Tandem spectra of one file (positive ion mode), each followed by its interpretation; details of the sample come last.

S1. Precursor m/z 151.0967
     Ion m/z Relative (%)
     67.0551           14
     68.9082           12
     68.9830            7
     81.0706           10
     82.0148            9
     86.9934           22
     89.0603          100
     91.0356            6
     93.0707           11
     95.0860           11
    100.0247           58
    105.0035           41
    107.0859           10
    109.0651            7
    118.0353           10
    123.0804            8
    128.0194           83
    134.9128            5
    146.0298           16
[M+H]+ of C6H14O4, probably Triethylene glycol, OCCOCCOCCO. Some main peaks are unassigned, so the spectrum may be mixed. Observed at 2.9 min.

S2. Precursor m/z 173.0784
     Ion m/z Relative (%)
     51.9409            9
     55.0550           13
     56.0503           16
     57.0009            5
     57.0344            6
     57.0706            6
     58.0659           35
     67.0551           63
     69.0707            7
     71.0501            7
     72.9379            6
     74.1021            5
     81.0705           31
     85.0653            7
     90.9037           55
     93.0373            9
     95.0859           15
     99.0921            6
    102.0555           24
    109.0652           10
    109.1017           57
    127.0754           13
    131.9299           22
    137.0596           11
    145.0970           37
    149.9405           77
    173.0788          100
The ion is C6H14NaO4+. Another ion of the same compound would help confirm this. Some main peaks are unassigned, so the spectrum may be mixed. Observed at 2.9 min.

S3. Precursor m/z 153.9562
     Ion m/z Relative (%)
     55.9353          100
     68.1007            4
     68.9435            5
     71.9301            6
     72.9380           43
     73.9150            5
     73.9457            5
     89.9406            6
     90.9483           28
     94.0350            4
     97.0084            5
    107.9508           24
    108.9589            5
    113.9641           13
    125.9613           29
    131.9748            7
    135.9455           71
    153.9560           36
Reads as inorganic or metal-containing ion. Observed at 2.9 min.

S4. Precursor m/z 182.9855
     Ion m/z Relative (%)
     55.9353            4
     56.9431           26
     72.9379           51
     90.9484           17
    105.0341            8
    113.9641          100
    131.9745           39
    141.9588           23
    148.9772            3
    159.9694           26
Reads as inorganic or metal-containing ion. Observed at 2.9 min.

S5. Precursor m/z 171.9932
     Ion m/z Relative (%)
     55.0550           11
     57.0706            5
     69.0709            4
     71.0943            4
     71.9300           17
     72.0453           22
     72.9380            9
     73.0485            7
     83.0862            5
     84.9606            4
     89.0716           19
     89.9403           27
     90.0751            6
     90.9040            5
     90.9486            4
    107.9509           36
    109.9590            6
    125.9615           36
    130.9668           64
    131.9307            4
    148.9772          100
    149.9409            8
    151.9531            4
Reads as inorganic or metal-containing ion. Observed at 3.0 min.

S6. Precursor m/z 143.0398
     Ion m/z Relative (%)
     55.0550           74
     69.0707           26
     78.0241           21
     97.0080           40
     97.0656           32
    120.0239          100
Unknown. Observed at 3.0 min.

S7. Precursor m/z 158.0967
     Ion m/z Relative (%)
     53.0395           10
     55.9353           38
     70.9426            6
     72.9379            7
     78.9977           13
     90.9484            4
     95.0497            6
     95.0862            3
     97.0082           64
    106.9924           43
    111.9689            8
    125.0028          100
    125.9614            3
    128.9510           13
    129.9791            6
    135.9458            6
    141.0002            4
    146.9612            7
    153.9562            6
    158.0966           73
Unknown. Observed at 3.0 min.

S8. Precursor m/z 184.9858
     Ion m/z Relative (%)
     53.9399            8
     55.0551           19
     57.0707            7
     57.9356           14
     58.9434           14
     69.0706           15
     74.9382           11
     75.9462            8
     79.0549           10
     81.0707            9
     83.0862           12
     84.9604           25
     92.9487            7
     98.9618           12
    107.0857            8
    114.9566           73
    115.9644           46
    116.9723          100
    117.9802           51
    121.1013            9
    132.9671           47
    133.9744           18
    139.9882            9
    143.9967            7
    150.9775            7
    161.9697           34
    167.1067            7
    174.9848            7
Reads as inorganic or metal-containing ion. Observed at 3.0 min.

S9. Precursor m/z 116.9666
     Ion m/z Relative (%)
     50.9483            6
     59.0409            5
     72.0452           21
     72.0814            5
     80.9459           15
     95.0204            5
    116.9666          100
Mass differences fit 2 H2O to 80.9459. Observed at 3.0 min.

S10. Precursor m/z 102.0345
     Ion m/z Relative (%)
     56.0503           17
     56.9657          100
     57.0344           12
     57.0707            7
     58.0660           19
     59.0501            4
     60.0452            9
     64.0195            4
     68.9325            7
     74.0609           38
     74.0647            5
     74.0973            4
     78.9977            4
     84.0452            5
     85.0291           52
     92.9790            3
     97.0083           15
Unassigned. Observed at 3.0 min.

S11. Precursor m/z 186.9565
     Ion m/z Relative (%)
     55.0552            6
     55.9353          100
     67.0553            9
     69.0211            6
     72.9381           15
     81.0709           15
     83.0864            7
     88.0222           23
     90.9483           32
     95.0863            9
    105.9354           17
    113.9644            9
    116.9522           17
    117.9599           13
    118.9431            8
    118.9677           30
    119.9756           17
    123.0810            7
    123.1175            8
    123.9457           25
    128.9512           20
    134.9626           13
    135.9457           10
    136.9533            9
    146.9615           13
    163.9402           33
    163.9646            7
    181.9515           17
Reads as inorganic or metal-containing ion. Observed at 3.1 min.

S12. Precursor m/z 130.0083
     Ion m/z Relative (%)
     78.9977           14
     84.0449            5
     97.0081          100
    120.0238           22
Probably not a sample metabolite as such: aluminium adduct ion, AlC3H5NO3+. Observed at 3.1 min.

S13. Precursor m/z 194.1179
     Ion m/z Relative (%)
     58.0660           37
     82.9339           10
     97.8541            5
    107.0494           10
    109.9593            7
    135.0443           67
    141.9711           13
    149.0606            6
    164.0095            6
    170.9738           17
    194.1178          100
[M]+ of C11H16NO2; best candidate, uncertain: (4-carboxyphenyl)methyl-trimethylazanium, C[N+](C)(C)Cc1ccc(C(=O)O)cc1. Observed at 3.1 min.
Annotated peaks: 194.1178 = C11H16NO2+ (precursor); 149.0606 = C9H9O2+; 135.0443 = C8H7O2+; 107.0494 = C7H7O+; 58.0660 = C3H8N+
Structure candidates for C11H16NO2 [M]+, most likely first: 54% (4-carboxyphenyl)methyl-trimethylazanium, C[N+](C)(C)Cc1ccc(C(=O)O)cc1; 6% (3-carboxyphenyl)methyl-trimethylazanium, C[N+](C)(C)Cc1cccc(C(=O)O)c1; 40% other

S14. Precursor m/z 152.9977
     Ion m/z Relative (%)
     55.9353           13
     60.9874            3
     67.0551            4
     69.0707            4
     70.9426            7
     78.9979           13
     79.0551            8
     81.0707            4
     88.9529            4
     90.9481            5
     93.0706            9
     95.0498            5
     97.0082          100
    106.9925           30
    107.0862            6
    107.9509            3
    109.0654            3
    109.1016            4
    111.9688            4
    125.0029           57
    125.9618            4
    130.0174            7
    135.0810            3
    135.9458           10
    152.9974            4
Reads as metal adduct ion. Observed at 3.1 min.

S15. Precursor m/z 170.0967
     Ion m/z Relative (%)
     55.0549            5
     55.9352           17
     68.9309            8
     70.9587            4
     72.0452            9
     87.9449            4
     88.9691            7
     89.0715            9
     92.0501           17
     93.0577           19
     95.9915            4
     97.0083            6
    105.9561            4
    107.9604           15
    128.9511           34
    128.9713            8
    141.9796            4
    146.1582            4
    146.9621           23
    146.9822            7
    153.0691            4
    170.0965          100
The ion is C12H12N+. Observed at 3.2 min.

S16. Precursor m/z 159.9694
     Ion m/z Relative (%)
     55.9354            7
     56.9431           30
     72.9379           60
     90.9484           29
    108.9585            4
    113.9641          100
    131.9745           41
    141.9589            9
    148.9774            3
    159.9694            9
Reads as inorganic or metal-containing ion. Observed at 3.2 min.

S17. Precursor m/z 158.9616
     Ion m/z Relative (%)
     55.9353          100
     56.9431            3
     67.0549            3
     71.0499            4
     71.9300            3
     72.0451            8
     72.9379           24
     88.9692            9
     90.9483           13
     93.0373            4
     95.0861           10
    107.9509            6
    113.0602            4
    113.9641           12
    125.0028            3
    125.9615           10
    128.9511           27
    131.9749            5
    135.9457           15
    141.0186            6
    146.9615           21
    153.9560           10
Reads as inorganic or metal-containing ion. Observed at 3.2 min.

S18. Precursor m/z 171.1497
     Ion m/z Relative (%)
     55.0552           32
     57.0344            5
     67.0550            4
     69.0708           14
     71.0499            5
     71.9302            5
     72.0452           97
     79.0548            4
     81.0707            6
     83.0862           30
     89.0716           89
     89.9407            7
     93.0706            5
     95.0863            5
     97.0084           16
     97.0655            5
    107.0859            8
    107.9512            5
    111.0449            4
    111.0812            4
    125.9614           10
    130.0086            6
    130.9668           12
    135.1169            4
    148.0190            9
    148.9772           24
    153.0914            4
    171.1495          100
C9H19N2O+; most likely C9H18N2O as [M+H]+. No structure assigned. Observed at 3.2 min.
Annotated peaks: 171.1495 = C9H19N2O+ (precursor); 111.0812 = C7H11O+; 107.0859 = C8H11+; 97.0655 = C6H9O+; 95.0863 = C7H11+; 93.0706 = C7H9+; 89.0716 = C3H9N2O+; 83.0862 = C6H11+; 81.0707 = C6H9+; 79.0548 = C6H7+; 72.0452 = C3H6NO+; 71.0499 = C4H7O+; 69.0708 = C5H9+; 67.0550 = C5H7+; 57.0344 = C3H5O+; 55.0552 = C4H7+
Structure candidates for C9H18N2O [M+H]+, most likely first: 36% 3-Cyclohexyl-1,1-dimethylurea, CN(C)C(=O)NC1CCCCC1; 64% other

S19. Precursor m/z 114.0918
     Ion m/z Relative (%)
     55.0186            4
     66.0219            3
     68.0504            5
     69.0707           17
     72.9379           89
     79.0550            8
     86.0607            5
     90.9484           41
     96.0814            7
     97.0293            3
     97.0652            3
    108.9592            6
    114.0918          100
The ion is C6H12NO+. Observed at 3.3 min.

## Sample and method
Mass spectrometer: Q Exactive
Sample: method: C18 positive, Q Exactive Plus; run type: blank
Project: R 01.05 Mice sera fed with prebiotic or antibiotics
